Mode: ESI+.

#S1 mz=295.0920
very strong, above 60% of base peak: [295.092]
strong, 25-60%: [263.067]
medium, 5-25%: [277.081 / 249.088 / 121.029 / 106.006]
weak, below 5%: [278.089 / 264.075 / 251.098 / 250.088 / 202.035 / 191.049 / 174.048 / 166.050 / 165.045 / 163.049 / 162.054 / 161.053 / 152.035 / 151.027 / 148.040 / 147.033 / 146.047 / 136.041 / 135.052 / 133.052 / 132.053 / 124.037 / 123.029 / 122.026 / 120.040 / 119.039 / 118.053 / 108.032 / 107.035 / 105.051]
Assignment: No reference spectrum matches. No confident formula. Neutral losses: H2O to 277.081, CH4O to 263.067. RT = 391 s

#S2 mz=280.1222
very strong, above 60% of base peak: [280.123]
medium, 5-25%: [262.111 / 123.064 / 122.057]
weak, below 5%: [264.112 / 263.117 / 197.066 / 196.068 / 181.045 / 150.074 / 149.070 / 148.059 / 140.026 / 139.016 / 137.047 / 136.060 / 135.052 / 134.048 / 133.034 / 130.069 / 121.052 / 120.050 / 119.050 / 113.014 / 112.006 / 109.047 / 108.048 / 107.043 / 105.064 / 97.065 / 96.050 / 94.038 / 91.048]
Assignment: Ion formula probably C12H18N5OS+. A better scan would help confirm this. RT = 429 s.
Peak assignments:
- 94.038: C4H4N3+
- 108.048: C3H10NOS+
- 123.064: C5H7N4+
- 136.060: C5H6N5+
- 149.070: C8H9N2O+
- 262.111: C12H16N5S+ (H2O lost)
- 280.123: C12H18N5OS+ (precursor)

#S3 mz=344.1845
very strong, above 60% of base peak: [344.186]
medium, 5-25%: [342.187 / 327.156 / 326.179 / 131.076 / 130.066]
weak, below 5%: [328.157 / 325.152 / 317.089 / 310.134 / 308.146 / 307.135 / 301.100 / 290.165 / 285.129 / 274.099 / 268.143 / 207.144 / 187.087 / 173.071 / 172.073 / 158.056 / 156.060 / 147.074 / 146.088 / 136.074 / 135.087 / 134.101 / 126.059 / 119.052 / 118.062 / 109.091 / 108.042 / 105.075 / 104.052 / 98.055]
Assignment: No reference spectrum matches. No confident formula. Neutral losses: NH3 to 327.156. Small ions: 147.074 C5H11N2O3+. RT = 439 s

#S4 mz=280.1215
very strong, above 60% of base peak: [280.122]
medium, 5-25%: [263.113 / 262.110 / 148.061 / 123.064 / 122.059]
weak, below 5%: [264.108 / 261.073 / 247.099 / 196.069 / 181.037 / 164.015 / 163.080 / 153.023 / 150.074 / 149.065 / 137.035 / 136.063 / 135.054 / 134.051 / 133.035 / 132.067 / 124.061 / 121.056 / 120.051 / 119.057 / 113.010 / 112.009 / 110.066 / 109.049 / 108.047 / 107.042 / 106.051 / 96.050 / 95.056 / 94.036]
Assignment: Ion formula probably C12H18N5OS+. A better scan would help confirm this. RT = 428 s.
Peak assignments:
- 108.047: C3H10NOS+
- 109.049: C4H5N4+
- 122.059: C7H8NO+
- 135.054: C7H7N2O+
- 148.061: C6H6N5+
- 153.023: C5H5N4S+
- 164.015: C8H6NOS+
- 262.110: C12H16N5S+ (H2O lost)
- 280.122: C12H18N5OS+ (precursor)

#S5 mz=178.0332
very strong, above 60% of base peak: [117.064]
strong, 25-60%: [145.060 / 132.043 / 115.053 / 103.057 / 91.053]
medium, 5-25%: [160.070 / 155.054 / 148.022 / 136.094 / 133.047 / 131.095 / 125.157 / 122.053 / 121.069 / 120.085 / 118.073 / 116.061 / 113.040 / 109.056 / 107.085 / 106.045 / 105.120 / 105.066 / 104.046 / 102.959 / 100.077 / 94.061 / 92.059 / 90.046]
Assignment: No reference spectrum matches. No confident formula. Neutral losses: CH2O to 148.022. RT = 460 s

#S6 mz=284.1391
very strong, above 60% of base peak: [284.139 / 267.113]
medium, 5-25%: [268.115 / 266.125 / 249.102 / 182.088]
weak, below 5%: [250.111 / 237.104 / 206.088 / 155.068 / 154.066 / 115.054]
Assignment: Likely metal adduct ion. RT = 391 s

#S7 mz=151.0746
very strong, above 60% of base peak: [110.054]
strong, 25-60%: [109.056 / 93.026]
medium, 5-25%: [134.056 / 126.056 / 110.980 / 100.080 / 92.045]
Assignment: Ion formula probably C9H11O2+. A better scan would help confirm this. Much of the strong signal is not assigned to this ion. RT = 409 s

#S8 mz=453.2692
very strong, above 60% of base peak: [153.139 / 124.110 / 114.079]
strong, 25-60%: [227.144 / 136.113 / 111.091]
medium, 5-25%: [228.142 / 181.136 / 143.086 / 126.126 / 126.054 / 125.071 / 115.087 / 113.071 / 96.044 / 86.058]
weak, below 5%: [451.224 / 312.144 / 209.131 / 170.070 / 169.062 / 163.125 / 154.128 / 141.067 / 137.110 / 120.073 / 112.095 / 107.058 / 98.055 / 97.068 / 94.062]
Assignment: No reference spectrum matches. No confident formula. Small ions: 153.139 C9H17N2+, 136.113 C9H14N+, 126.126 C8H16N+, 115.087 C5H11N2O+, 113.071 C5H9N2O+, 86.058 C4H8NO+. RT = 385 s

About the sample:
Source: Bacteria (unidentified marine isolate)
Acquired on: micrOTOF-Q II
Preparation in this study: Cultures in A1 liquid medium extracted with ethyl acetate; reverse phase C18 LC-MS on micrOTOF-Q II, electrospray positive mode.
Material: bacterial culture extract
Medium: A1 liquid medium
Extract: ethyl acetate
Method: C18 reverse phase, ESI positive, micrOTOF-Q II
Insecticidal activity class: C
Study: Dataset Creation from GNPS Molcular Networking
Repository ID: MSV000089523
